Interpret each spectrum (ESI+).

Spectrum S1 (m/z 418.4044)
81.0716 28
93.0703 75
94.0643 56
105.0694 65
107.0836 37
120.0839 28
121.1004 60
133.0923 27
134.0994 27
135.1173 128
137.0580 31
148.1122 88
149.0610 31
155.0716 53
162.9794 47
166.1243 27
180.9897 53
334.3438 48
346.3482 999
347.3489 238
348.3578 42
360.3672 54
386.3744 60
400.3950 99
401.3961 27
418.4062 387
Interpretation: Tentative composition C26H53NNaO+. Another ion of the same compound would help confirm this. It comes off at 10.1 min.

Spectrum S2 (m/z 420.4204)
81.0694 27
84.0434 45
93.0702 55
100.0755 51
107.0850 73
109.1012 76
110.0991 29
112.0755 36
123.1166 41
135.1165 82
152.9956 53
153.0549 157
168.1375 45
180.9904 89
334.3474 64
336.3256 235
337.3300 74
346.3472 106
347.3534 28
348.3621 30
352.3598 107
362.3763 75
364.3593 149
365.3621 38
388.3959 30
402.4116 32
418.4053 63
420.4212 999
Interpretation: Precursor loses H2O to 402.4116, CH4O to 388.3959, C4H8 to 364.3593, C5H8 to 352.3598. It comes off at 10.2 min.

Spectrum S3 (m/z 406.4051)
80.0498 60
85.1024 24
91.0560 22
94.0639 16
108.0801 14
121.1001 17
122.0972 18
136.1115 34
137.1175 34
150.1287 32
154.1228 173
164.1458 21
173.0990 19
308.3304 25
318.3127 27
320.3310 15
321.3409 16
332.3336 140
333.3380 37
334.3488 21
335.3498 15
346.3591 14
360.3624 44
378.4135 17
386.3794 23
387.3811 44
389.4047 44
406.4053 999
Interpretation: Precursor loses C2H6O to 360.3624. Tentative formulas, best first: C27H52NO+ 0.74. If right, neutral C27H51NO, [M+H]+. Assuming C27H52NO+: peaks explained: 378.4135 C26H52N+, 360.3624 C25H46N+, 334.3488 C23H44N+, 332.3336 C23H42N+, 320.3310 C22H42N+, 308.3304 C21H42N+, 164.1458 C11H18N+, 154.1228 C9H16NO+, 150.1287 C10H16N+, 136.1115 C9H14N+, 122.0972 C8H12N+, 121.1001 C9H13+, 108.0801 C7H10N+, 94.0639 C6H8N+, 91.0560 C7H7+, 85.1024 C6H13+, 80.0498 C5H6N+. It comes off at 10.3 min.

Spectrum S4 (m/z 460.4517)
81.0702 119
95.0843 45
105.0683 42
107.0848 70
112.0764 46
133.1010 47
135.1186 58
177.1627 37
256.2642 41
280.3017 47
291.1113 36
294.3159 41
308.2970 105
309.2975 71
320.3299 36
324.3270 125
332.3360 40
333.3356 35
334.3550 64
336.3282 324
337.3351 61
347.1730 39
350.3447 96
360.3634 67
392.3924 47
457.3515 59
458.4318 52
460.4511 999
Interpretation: Tentative composition C31H58NO+. (p = 0.53). It comes off at 10.6 min.
Possible structures for C31H57NO [M+H]+ (probability): 11% N-hexadecyl-3,7,11-trimethyldodeca-2,6,10-trienamide, CCCCCCCCCCCCCCCCNC(=O)C=C(C)CCC=C(C)CCC=C(C)C; 89% not listed
Peaks: 81.0702: C6H9+; 95.0843: C7H11+; 107.0848: C8H11+; 112.0764: C6H10NO+; 133.1010: C10H13+; 135.1186: C10H15+; 177.1627: C13H21+; 256.2642: C16H34NO+; 280.3017: C19H38N+; 294.3159: C20H40N+; 308.2970: C20H38NO+; 320.3299: C22H42N+; 324.3270: C21H42NO+; 332.3360: C23H42N+; 336.3282: C22H42NO+; 350.3447: C23H44NO+; 360.3634: C25H46N+; 392.3924: C26H50NO+; 460.4511: C31H58NO+ (precursor)

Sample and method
Species: Homo sapiens
MS platform: maXis
Study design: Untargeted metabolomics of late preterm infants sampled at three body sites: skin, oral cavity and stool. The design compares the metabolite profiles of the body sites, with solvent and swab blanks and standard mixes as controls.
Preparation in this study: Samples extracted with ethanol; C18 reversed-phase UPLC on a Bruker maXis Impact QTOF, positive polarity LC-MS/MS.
Clinical group: healthy late preterm infant
Method: C18 RP-UPLC maXis Impact positive mode
Material: feces
MassIVE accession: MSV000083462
